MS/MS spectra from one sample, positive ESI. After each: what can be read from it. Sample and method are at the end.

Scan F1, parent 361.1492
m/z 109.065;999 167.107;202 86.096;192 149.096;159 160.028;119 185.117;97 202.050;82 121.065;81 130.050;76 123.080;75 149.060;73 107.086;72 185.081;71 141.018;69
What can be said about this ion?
Fragments with one fitting formula: 149.096 C10H13O+, 130.050 C5H8NO3+, 109.065 C7H9O+, 107.086 C8H11+, 86.096 C5H12N+. Commonly read as 86.096 (leucine or isoleucine immonium), though other structures fit. Retention time: 1.8 min.

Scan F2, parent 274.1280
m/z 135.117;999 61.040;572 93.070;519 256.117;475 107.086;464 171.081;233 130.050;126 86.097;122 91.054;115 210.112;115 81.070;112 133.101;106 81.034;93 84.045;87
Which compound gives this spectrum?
Best ion formula, uncertain: C12H20NO6+. Retention time: 1.8 min.
Annotated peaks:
  81.034 = C5H5O+
  81.070 = C6H9+
  84.045 = C4H6NO+
  86.097 = C5H12N+
  91.054 = C7H7+
  93.070 = C7H9+
  107.086 = C8H11+
  130.050 = C5H8NO3+
  133.101 = C10H13+
  135.117 = C10H15+
  210.112 = C11H16NO3+ (CH2O2 + H2O lost)
  256.117 = C12H18NO5+ (H2O lost)

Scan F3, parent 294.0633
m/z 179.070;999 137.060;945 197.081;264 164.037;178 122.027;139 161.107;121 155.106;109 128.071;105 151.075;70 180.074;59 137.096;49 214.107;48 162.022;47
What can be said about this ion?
Tentative formulas, best first: C13H13ClN3O3+ 0.13. Fragments with one fitting formula: 161.107 C10H13N2+, 128.071 C6H10NO2+. Retention time: 1.9 min.

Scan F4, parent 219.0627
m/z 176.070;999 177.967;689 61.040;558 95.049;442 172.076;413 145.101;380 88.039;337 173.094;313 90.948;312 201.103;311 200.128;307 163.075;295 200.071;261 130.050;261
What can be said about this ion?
Fragments with one fitting formula: 130.050 C5H8NO3+, 95.049 C6H7O+, 88.039 C3H6NO2+. Retention time: 1.9 min.

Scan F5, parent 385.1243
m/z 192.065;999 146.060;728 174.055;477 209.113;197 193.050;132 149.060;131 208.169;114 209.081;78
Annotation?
Likely formula C16H17NO9 ([M+NH4]+, ion C16H21N2O9+). Retention time: 1.8 min.
Annotated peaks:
  146.060 = C9H8NO+
  149.060 = C9H9O2+
  174.055 = C10H8NO2+
  192.065 = C10H10NO3+
  193.050 = C10H9O4+
  209.081 = C11H13O4+

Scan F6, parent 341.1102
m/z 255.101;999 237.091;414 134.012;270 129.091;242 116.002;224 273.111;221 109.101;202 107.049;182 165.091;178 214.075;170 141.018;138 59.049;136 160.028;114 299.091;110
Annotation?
Fragments with one fitting formula: 129.091 C7H13O2+, 109.101 C8H13+, 59.049 C3H7O+. Retention time: 1.8 min.

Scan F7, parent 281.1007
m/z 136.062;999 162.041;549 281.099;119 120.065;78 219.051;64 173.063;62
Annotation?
[M+H]+ of C10H12N6O4; best candidate, uncertain: 3-hydroxy-2-(7H-purin-6-ylcarbamoylamino)butanoic acid, CC(O)C(NC(=O)Nc1ncnc2nc[nH]c12)C(=O)O. Retention time: 1.8 min.
Ranked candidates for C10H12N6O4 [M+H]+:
  3-hydroxy-2-(7H-purin-6-ylcarbamoylamino)butanoic acid, CC(O)C(NC(=O)Nc1ncnc2nc[nH]c12)C(=O)O: 64%
  something else: 36%
Annotated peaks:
  120.065 = C4H10NO3+
  136.062 = C5H6N5+
  162.041 = C6H4N5O+
  219.051 = C9H7N4O3+ (CH6N2O lost)
  281.099 = C10H13N6O4+ (precursor)

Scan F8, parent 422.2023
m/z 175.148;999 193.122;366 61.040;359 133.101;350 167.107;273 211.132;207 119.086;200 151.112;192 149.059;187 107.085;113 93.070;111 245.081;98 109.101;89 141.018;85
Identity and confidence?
Likely formula C18H28O10 ([M+NH4]+, ion C18H32NO10+). A better scan would help confirm this. Retention time: 1.9 min.
Annotated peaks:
  93.070 = C7H9+
  107.085 = C8H11+
  109.101 = C8H13+
  119.086 = C9H11+
  133.101 = C10H13+
  141.018 = C6H5O4+
  149.059 = C9H9O2+
  151.112 = C10H15O+
  167.107 = C10H15O2+
  175.148 = C13H19+
  193.122 = C12H17O2+
  211.132 = C12H19O3+

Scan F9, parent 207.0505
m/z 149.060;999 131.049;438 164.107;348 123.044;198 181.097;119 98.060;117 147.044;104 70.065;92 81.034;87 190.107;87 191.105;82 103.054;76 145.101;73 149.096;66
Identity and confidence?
Not annotated. Retention time: 1.9 min.

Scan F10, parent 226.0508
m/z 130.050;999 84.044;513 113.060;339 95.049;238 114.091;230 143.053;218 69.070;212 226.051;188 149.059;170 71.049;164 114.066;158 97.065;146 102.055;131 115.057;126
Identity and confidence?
Likely formula C8H13NO3S ([M+Na]+, ion C8H13NNaO3S+). Likely class: Carboxylic acids and derivatives. This ion alone may not settle the call. Retention time: 1.9 min.
Annotated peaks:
  69.070 = C5H9+
  71.049 = C4H7O+
  84.044 = C4H6NO+
  95.049 = C6H7O+
  97.065 = C6H9O+
  102.055 = C4H8NO2+
  113.060 = C6H9O2+
  114.091 = C6H12NO+
  115.057 = C6H11S+
  130.050 = C5H8NO3+ (C3H5NaS lost)
  143.053 = C7H11OS+ (CH2NNaO2 lost)
  226.051 = C8H13NNaO3S+ (precursor)

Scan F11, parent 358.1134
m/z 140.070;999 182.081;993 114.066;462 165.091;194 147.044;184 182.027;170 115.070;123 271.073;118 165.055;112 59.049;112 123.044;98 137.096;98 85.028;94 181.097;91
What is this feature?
Best ion formula, uncertain: C15H20NO9+. This ion alone may not settle the call. Retention time: 1.8 min.
Annotated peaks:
  59.049 = C3H7O+
  85.028 = C4H5O2+
  123.044 = C7H7O2+
  137.096 = C9H13O+
  140.070 = C7H10NO2+
  147.044 = C9H7O2+
  165.055 = C9H9O3+
  165.091 = C10H13O2+
  182.081 = C9H12NO3+

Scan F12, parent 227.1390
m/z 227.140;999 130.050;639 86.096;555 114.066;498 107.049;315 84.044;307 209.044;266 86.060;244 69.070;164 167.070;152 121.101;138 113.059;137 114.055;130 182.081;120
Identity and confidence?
Best ion formula, uncertain: C11H19N2O3+. Likely class: Carboxylic acids and derivatives. Retention time: 1.7 min.
Annotated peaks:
  69.070 = C5H9+
  84.044 = C4H6NO+
  86.060 = C4H8NO+
  86.096 = C5H12N+
  107.049 = C7H7O+
  113.059 = C6H9O2+
  114.055 = C5H8NO2+
  121.101 = C9H13+
  130.050 = C5H8NO3+ (C6H11N lost)
  167.070 = C9H11O3+ (C2H8N2 lost)
  182.081 = C9H12NO3+ (C2H7N lost)
  227.140 = C11H19N2O3+ (precursor)

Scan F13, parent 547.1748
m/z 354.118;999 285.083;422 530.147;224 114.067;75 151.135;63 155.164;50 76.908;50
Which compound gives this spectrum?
Tentative formulas, best first: C26H31N2O9S+ 0.16. Losses from the precursor: NH3 to 530.147. Retention time: 1.9 min.

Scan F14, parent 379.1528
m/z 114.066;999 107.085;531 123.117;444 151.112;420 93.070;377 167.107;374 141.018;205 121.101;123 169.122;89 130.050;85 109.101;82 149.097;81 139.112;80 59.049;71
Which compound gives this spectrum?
Fragments with one fitting formula: 151.112 C10H15O+, 149.097 C10H13O+, 130.050 C5H8NO3+, 123.117 C9H15+, 121.101 C9H13+, 114.066 C4H8N3O+, 109.101 C8H13+, 107.085 C8H11+, 93.070 C7H9+, 59.049 C3H7O+. Retention time: 1.8 min.

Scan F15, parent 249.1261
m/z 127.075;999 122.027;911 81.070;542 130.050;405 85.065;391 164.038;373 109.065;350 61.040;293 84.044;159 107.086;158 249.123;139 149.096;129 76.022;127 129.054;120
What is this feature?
Tentative formulas, best first: C10H21N2O3S+ 0.76. Top candidate: [M+H]+ of C10H20N2O3S. Under C10H21N2O3S+: fragment formulas: 164.038 C5H10NO3S+, 149.096 C10H13O+, 130.050 C5H8NO3+, 129.054 C6H9O3+, 127.075 C7H11O2+, 122.027 C3H8NO2S+, 109.065 C7H9O+, 107.086 C8H11+, 85.065 C5H9O+, 84.044 C4H6NO+, 81.070 C6H9+, 76.022 C2H6NS+. Retention time: 1.8 min.

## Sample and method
Organism or sample type: Homo sapiens
Mass spectrometer: Q Exactive
Method: C18 RP-UHPLC, positive mode, Q Exactive
Material: urine
Clinical group: type 1 diabetes, overweight
Project: IIN - Seed Urine Data
Repository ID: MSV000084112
